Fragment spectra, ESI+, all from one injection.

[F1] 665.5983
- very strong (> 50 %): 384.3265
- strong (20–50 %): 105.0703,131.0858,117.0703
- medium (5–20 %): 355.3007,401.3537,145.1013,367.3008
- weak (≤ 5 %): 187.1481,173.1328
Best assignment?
Tentative composition C44H77N2O2+. Observed at 269 s.
Peak formulas, by exact mass: m/z 401.3537 C26H45N2O+ | m/z 384.3265 C26H42NO+ | m/z 367.3008 C26H39O+ | m/z 355.3007 C25H39O+ | m/z 187.1481 C14H19+ | m/z 145.1013 C11H13+ | m/z 131.0858 C10H11+ | m/z 117.0703 C9H9+ | m/z 105.0703 C8H9+
Structure candidates for C44H76N2O2 [M+H]+, most likely first: CCCCCCCCC=CCCCCCCCC(=O)NCc1cccc(CNC(=O)CCCCCCCC=CCCCCCCCC)c1 (10%) | CCCCCCCCC=CCCCCCCCC(=O)NCc1ccc(CNC(=O)CCCCCCCC=CCCCCCCCC)cc1 (5%) | something else (85%)

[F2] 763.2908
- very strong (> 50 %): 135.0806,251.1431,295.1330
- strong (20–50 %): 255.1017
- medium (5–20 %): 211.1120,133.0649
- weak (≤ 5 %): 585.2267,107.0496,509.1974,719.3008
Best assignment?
Tentative composition C48H43O9+. Observed at 271 s.
Peak formulas, by exact mass: m/z 509.1974 C32H29O6+ | m/z 295.1330 C19H19O3+ | m/z 255.1017 C16H15O3+ | m/z 251.1431 C18H19O+ | m/z 211.1120 C15H15O+ | m/z 135.0806 C9H11O+ | m/z 133.0649 C9H9O+ | m/z 107.0496 C7H7O+
Structure candidates for C48H42O9 [M+H]+, most likely first: CC1(C)c2ccc(cc2)OC(=O)Oc2ccc(cc2)C(C)(C)c2ccc(cc2)OC(=O)Oc2ccc(cc2)C(C)(C)c2ccc(cc2)OC(=O)Oc2ccc1cc2 (23%) | something else (77%)

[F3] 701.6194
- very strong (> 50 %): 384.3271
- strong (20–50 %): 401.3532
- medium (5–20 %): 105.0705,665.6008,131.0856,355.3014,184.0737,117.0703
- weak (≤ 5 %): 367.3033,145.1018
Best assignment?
Tentative composition C44H81N2O4+. Class: Fatty Acyls. Observed at 272 s.
Peak formulas, by exact mass: m/z 665.6008 C44H77N2O2+ (loss of 2 H2O) | m/z 401.3532 C26H45N2O+ | m/z 384.3271 C26H42NO+ | m/z 355.3014 C25H39O+ | m/z 145.1018 C11H13+ | m/z 131.0856 C10H11+ | m/z 117.0703 C9H9+ | m/z 105.0705 C8H9+
Structure candidates for C44H80N2O4 [M+H]+, most likely first: CCCCCCC(O)CCCCCCCCCCC(=O)NCc1cccc(CNC(=O)CCCCCCCCCCC(O)CCCCCC)c1 (43%) | something else (57%)

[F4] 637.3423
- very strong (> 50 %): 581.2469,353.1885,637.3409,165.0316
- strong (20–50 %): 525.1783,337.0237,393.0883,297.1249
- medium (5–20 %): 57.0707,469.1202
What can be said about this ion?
Small ions: 57.0707 C4H9+. No confident formula. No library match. The spectrum may be mixed. Observed at 273 s.

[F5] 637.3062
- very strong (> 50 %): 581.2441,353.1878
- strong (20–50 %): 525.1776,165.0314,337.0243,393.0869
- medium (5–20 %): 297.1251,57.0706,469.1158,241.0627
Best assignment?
[M+H]+ of C33H50O8P2; best candidate, uncertain: CC(C)(C)c1ccc(OP2(=O)OCC3(CO2)COP(=O)(Oc2ccc(C(C)(C)C)cc2C(C)(C)C)OC3)c(C(C)(C)C)c1. A better scan would help confirm this. The spectrum may be mixed. Observed at 275 s.
Peak formulas, by exact mass: m/z 581.2441 C29H43O8P2+ (loss of C4H8) | m/z 393.0869 C15H23O8P2+ | m/z 353.1878 C19H30O4P+ | m/z 337.0243 C11H15O8P2+ | m/z 297.1251 C15H22O4P+ | m/z 241.0627 C11H14O4P+ | m/z 165.0314 C5H10O4P+ | m/z 57.0706 C4H9+
Structure candidates for C33H50O8P2 [M+H]+, most likely first: CC(C)(C)c1ccc(OP2(=O)OCC3(CO2)COP(=O)(Oc2ccc(C(C)(C)C)cc2C(C)(C)C)OC3)c(C(C)(C)C)c1 (60%) | something else (40%)

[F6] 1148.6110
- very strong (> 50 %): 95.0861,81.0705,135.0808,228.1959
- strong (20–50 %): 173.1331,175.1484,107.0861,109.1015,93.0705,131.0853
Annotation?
Small ions: 173.1331 C13H17+, 135.0808 C9H11O+, 109.1015 C8H13+, 107.0861 C8H11+, 95.0861 C7H11+, 93.0705 C7H9+, 81.0705 C6H9+. No confident formula. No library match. Observed at 275 s.

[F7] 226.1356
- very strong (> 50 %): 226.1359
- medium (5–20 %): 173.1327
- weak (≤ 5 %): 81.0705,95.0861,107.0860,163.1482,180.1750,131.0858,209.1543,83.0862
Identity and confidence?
Small ions: 173.1327 C13H17+, 163.1482 C12H19+, 131.0858 C10H11+, 107.0860 C8H11+, 95.0861 C7H11+, 83.0862 C6H11+, 81.0705 C6H9+. Ranked ion formulas (unconfirmed): C13H21ClN+ (64% of fragment height). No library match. Observed at 275 s.

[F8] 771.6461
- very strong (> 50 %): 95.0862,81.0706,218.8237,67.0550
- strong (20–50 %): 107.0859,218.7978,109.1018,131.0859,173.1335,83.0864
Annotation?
Small ions: 173.1335 C13H17+, 131.0859 C10H11+, 109.1018 C8H13+, 107.0859 C8H11+, 95.0862 C7H11+, 83.0864 C6H11+, 81.0706 C6H9+, 67.0550 C5H7+. No confident formula. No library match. Observed at 278 s.

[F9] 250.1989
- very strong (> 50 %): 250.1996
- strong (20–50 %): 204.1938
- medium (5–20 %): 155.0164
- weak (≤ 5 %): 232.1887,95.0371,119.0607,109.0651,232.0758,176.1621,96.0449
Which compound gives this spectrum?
Losses from the precursor: CH2O2 to 204.1938. No confident formula. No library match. The spectrum may be mixed. Observed at 278 s.

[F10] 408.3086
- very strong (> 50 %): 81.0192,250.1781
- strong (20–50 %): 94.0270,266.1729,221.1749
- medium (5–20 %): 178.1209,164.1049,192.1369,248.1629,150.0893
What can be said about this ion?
Tentative composition C22H43NNaO4+. Another ion of the same compound would help confirm this. Observed at 279 s.
Peak formulas, by exact mass: m/z 266.1729 C13H25NNaO3+ | m/z 250.1781 C13H25NNaO2+ | m/z 248.1629 C13H23NNaO2+ | m/z 221.1749 C11H25O4+ | m/z 192.1369 C10H19NNaO+ | m/z 178.1209 C9H17NNaO+ | m/z 164.1049 C8H15NNaO+ | m/z 150.0893 C7H13NNaO+ | m/z 94.0270 C3H5NNaO+ | m/z 81.0192 CH5O4+

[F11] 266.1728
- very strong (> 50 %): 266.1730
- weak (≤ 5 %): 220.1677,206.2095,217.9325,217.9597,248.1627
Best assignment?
Tentative composition C13H25NNaO3+. Observed at 279 s.

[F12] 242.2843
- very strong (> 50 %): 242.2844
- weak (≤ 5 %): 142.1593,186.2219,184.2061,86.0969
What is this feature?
[M]+ of C16H36N; best candidate, uncertain: Tetrabutylammonium, CCCC[N+](CCCC)(CCCC)CCCC. Class: Organonitrogen compounds. Observed at 280 s.
Peak formulas, by exact mass: m/z 242.2844 C16H36N+ (precursor) | m/z 186.2219 C12H28N+ (loss of C4H8) | m/z 184.2061 C12H26N+ (loss of C4H10) | m/z 142.1593 C9H20N+ | m/z 86.0969 C5H12N+
Structure candidates for C16H36N [M]+, most likely first: Tetrabutylammonium, CCCC[N+](CCCC)(CCCC)CCCC (63%) | something else (37%)

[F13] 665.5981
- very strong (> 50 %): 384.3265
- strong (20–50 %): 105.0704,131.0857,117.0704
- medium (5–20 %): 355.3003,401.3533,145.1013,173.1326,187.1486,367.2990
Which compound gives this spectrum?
Tentative composition C44H77N2O2+. Observed at 280 s.
Peak formulas, by exact mass: m/z 401.3533 C26H45N2O+ | m/z 384.3265 C26H42NO+ | m/z 355.3003 C25H39O+ | m/z 187.1486 C14H19+ | m/z 173.1326 C13H17+ | m/z 145.1013 C11H13+ | m/z 131.0857 C10H11+ | m/z 117.0704 C9H9+ | m/z 105.0704 C8H9+
Structure candidates for C44H76N2O2 [M+H]+, most likely first: CCCCCCCCC=CCCCCCCCC(=O)NCc1cccc(CNC(=O)CCCCCCCC=CCCCCCCCC)c1 (10%) | CCCCCCCCC=CCCCCCCCC(=O)NCc1ccc(CNC(=O)CCCCCCCC=CCCCCCCCC)cc1 (5%) | something else (85%)

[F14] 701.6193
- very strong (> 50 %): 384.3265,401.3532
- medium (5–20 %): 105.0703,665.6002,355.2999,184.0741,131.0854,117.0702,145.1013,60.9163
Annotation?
Tentative composition C44H81N2O4+. Observed at 285 s.
Peak formulas, by exact mass: m/z 665.6002 C44H77N2O2+ (loss of 2 H2O) | m/z 401.3532 C26H45N2O+ | m/z 384.3265 C26H42NO+ | m/z 355.2999 C25H39O+ | m/z 184.0741 C9H12O4+• | m/z 145.1013 C11H13+ | m/z 131.0854 C10H11+ | m/z 117.0702 C9H9+ | m/z 105.0703 C8H9+
Structure candidates for C44H80N2O4 [M+H]+, most likely first: CCCCCCC(O)CCCCCCCCCCC(=O)NCc1cccc(CNC(=O)CCCCCCCCCCC(O)CCCCCC)c1 (43%) | something else (57%)

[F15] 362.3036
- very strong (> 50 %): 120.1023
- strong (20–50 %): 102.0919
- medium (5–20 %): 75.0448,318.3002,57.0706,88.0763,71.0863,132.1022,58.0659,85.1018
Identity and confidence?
Small ions: 132.1022 C6H14NO2+, 120.1023 C5H14NO2+, 102.0919 C5H12NO+, 88.0763 C4H10NO+, 85.1018 C6H13+, 75.0448 C3H7O2+, 71.0863 C5H11+, 58.0659 C3H8N+, 57.0706 C4H9+. Ranked ion formulas (unconfirmed): C21H41NNaO2+ (90% of fragment height). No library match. The spectrum may be mixed. Observed at 293 s.

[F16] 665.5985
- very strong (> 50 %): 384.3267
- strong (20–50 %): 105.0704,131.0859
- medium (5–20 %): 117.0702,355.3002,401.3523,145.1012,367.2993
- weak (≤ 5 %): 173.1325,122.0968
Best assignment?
Tentative composition C44H77N2O2+. Observed at 293 s.
Peak formulas, by exact mass: m/z 384.3267 C26H42NO+ | m/z 355.3002 C25H39O+ | m/z 173.1325 C13H17+ | m/z 145.1012 C11H13+ | m/z 131.0859 C10H11+ | m/z 122.0968 C8H12N+ | m/z 117.0702 C9H9+ | m/z 105.0704 C8H9+
Structure candidates for C44H76N2O2 [M+H]+, most likely first: CCCCCCCCC=CCCCCCCCC(=O)NCc1cccc(CNC(=O)CCCCCCCC=CCCCCCCCC)c1 (10%) | CCCCCCCCC=CCCCCCCCC(=O)NCc1ccc(CNC(=O)CCCCCCCC=CCCCCCCCC)cc1 (5%) | something else (85%)

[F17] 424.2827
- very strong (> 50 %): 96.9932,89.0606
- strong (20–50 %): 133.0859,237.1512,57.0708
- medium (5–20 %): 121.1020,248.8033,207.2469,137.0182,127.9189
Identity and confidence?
Small ions: 121.1020 C9H13+, 89.0606 C4H9O2+. Ranked ion formulas (unconfirmed): C20H43NO6P+ (51% of fragment height). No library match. Observed at 294 s.

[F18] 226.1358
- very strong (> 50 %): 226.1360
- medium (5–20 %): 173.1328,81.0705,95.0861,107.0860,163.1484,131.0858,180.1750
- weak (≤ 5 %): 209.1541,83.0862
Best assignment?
Small ions: 173.1328 C13H17+, 163.1484 C12H19+, 131.0858 C10H11+, 107.0860 C8H11+, 95.0861 C7H11+, 83.0862 C6H11+, 81.0705 C6H9+. Ranked ion formulas (unconfirmed): C13H21ClN+ (60% of fragment height). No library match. The spectrum may be mixed. Observed at 294 s.

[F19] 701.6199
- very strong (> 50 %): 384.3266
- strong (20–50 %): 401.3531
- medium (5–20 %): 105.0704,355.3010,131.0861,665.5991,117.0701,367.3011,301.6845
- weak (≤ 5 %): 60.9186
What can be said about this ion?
Tentative composition C44H81N2O4+. Class: Fatty Acyls. Observed at 297 s.
Peak formulas, by exact mass: m/z 665.5991 C44H77N2O2+ (loss of 2 H2O) | m/z 401.3531 C26H45N2O+ | m/z 384.3266 C26H42NO+ | m/z 367.3011 C26H39O+ | m/z 355.3010 C25H39O+ | m/z 131.0861 C10H11+ | m/z 117.0701 C9H9+ | m/z 105.0704 C8H9+
Structure candidates for C44H80N2O4 [M+H]+, most likely first: CCCCCCC(O)CCCCCCCCCCC(=O)NCc1cccc(CNC(=O)CCCCCCCCCCC(O)CCCCCC)c1 (43%) | something else (57%)

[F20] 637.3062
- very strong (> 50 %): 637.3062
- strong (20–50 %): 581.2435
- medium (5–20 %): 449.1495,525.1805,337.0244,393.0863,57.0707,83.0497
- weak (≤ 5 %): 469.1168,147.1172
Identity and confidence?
Tentative composition C33H51O8P2+. Observed at 300 s.
Peak formulas, by exact mass: m/z 637.3062 C33H51O8P2+ (precursor) | m/z 581.2435 C29H43O8P2+ (loss of C4H8) | m/z 525.1805 C25H35O8P2+ | m/z 449.1495 C19H31O8P2+ | m/z 337.0244 C11H15O8P2+ | m/z 147.1172 C11H15+ | m/z 83.0497 C5H7O+ | m/z 57.0707 C4H9+
Structure candidates for C33H50O8P2 [M+H]+, most likely first: CC(C)(C)c1ccc(OP2(=O)OCC3(CO2)COP(=O)(Oc2ccc(C(C)(C)C)cc2C(C)(C)C)OC3)c(C(C)(C)C)c1 (41%) | something else (59%)

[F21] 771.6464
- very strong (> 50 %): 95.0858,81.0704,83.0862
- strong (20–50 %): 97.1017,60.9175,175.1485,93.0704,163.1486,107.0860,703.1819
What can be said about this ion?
Small ions: 163.1486 C12H19+, 107.0860 C8H11+, 97.1017 C7H13+, 95.0858 C7H11+, 93.0704 C7H9+, 83.0862 C6H11+, 81.0704 C6H9+. No confident formula. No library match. Observed at 301 s.

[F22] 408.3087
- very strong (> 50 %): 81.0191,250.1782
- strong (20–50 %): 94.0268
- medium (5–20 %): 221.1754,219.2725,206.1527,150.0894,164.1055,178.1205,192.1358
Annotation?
Ranked ion formulas (unconfirmed): C22H43NNaO4+ (80% of fragment height). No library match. Observed at 304 s.

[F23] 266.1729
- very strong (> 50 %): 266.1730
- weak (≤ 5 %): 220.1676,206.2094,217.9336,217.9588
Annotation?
Tentative composition C13H25NNaO3+. Observed at 304 s.

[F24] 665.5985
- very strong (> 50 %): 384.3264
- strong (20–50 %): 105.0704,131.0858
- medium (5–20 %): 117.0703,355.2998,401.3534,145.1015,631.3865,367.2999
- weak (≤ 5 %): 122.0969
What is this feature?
Tentative composition C44H77N2O2+. Observed at 305 s.
Peak formulas, by exact mass: m/z 401.3534 C26H45N2O+ | m/z 384.3264 C26H42NO+ | m/z 367.2999 C26H39O+ | m/z 355.2998 C25H39O+ | m/z 145.1015 C11H13+ | m/z 131.0858 C10H11+ | m/z 122.0969 C8H12N+ | m/z 117.0703 C9H9+ | m/z 105.0704 C8H9+
Structure candidates for C44H76N2O2 [M+H]+, most likely first: CCCCCCCCC=CCCCCCCCC(=O)NCc1cccc(CNC(=O)CCCCCCCC=CCCCCCCCC)c1 (10%) | CCCCCCCCC=CCCCCCCCC(=O)NCc1ccc(CNC(=O)CCCCCCCC=CCCCCCCCC)cc1 (5%) | something else (85%)

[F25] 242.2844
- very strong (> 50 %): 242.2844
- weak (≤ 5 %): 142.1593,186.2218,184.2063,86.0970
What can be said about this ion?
[M]+ of C16H36N; best candidate, uncertain: Tetrabutylammonium, CCCC[N+](CCCC)(CCCC)CCCC. Class: Organonitrogen compounds. Observed at 305 s.
Peak formulas, by exact mass: m/z 242.2844 C16H36N+ (precursor) | m/z 186.2218 C12H28N+ (loss of C4H8) | m/z 184.2063 C12H26N+ (loss of C4H10) | m/z 142.1593 C9H20N+ | m/z 86.0970 C5H12N+
Structure candidates for C16H36N [M]+, most likely first: Tetrabutylammonium, CCCC[N+](CCCC)(CCCC)CCCC (63%) | something else (37%)

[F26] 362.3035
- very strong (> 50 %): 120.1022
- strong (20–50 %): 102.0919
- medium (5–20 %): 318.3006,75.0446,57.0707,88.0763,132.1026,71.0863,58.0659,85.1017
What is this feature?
Small ions: 132.1026 C6H14NO2+, 120.1022 C5H14NO2+, 102.0919 C5H12NO+, 88.0763 C4H10NO+, 85.1017 C6H13+, 75.0446 C3H7O2+, 71.0863 C5H11+, 58.0659 C3H8N+, 57.0707 C4H9+. Ranked ion formulas (unconfirmed): C21H41NNaO2+ (90% of fragment height). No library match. The spectrum may be mixed. Observed at 305 s.

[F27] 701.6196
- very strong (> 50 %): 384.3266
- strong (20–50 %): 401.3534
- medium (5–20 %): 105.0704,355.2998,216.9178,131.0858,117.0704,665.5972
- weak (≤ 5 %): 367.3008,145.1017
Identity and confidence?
Tentative composition C44H81N2O4+. Class: Fatty Acyls. Observed at 308 s.
Peak formulas, by exact mass: m/z 401.3534 C26H45N2O+ | m/z 384.3266 C26H42NO+ | m/z 367.3008 C26H39O+ | m/z 355.2998 C25H39O+ | m/z 145.1017 C11H13+ | m/z 131.0858 C10H11+ | m/z 117.0704 C9H9+ | m/z 105.0704 C8H9+
Structure candidates for C44H80N2O4 [M+H]+, most likely first: CCCCCCC(O)CCCCCCCCCCC(=O)NCc1cccc(CNC(=O)CCCCCCCCCCC(O)CCCCCC)c1 (43%) | something else (57%)

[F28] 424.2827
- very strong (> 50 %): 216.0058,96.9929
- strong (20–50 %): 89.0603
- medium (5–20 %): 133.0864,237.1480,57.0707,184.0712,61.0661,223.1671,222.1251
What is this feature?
Small ions: 133.0864 C6H13O3+, 89.0603 C4H9O2+, 57.0707 C4H9+. No confident formula. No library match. Observed at 308 s.

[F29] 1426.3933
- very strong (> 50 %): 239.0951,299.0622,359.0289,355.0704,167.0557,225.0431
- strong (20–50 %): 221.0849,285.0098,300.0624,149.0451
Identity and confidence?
Small ions: 149.0451 C5H9O5+. No confident formula. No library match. Observed at 310 s.

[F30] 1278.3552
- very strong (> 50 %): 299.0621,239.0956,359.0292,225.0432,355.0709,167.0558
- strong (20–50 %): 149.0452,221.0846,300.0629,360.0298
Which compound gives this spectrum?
Small ions: 149.0452 C5H9O5+. No confident formula. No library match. Observed at 313 s.

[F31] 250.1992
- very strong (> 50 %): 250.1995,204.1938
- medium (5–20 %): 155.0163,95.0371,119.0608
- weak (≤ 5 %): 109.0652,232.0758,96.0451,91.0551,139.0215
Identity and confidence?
Losses from the precursor: CH2O2 to 204.1938. No confident formula. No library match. The spectrum may be mixed. Observed at 314 s.

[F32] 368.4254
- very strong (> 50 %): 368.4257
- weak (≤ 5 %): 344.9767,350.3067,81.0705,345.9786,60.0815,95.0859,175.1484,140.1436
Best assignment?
Tentative composition C25H54N+. A better scan would help confirm this. Observed at 315 s.

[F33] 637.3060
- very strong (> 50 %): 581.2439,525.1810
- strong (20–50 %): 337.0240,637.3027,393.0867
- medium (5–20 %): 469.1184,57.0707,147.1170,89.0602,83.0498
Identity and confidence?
Tentatively CC(C)(C)c1ccc(OP2(=O)OCC3(CO2)COP(=O)(Oc2ccc(C(C)(C)C)cc2C(C)(C)C)OC3)c(C(C)(C)C)c1 or a related isomer (C33H50O8P2, [M+H]+). Class: Organic phosphoric acids and derivatives. Observed at 317 s.
Peak formulas, by exact mass: m/z 637.3027 C33H51O8P2+ (precursor) | m/z 581.2439 C29H43O8P2+ (loss of C4H8) | m/z 525.1810 C25H35O8P2+ | m/z 469.1184 C21H27O8P2+ | m/z 393.0867 C15H23O8P2+ | m/z 337.0240 C11H15O8P2+ | m/z 147.1170 C11H15+ | m/z 83.0498 C5H7O+ | m/z 57.0707 C4H9+
Structure candidates for C33H50O8P2 [M+H]+, most likely first: CC(C)(C)c1ccc(OP2(=O)OCC3(CO2)COP(=O)(Oc2ccc(C(C)(C)C)cc2C(C)(C)C)OC3)c(C(C)(C)C)c1 (38%) | something else (62%)

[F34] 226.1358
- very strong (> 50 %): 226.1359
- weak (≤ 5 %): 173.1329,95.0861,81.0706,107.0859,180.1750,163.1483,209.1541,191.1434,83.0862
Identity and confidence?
Small ions: 173.1329 C13H17+, 163.1483 C12H19+, 107.0859 C8H11+, 95.0861 C7H11+, 83.0862 C6H11+, 81.0706 C6H9+. Ranked ion formulas (unconfirmed): C13H21ClN+ (51% of fragment height). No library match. Observed at 320 s.

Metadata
Species: Danio rerio
MS platform: Thermo Q Exactive HF-X Orbitrap
Study design: Lipidomics of skeletal muscle from zebrafish lacking Tango2, a gene mutated in human episodic rhabdomyolysis, compared with wild-type siblings. The study asks how Tango2 deficiency alters glycerolipid composition at the basal state.
Preparation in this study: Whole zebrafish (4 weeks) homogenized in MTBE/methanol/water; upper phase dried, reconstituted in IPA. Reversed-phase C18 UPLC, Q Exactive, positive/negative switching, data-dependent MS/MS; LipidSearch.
Genotype: tango2 mutant
Method: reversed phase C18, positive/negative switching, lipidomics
Material: muscle
Time: 4 weeks
Title: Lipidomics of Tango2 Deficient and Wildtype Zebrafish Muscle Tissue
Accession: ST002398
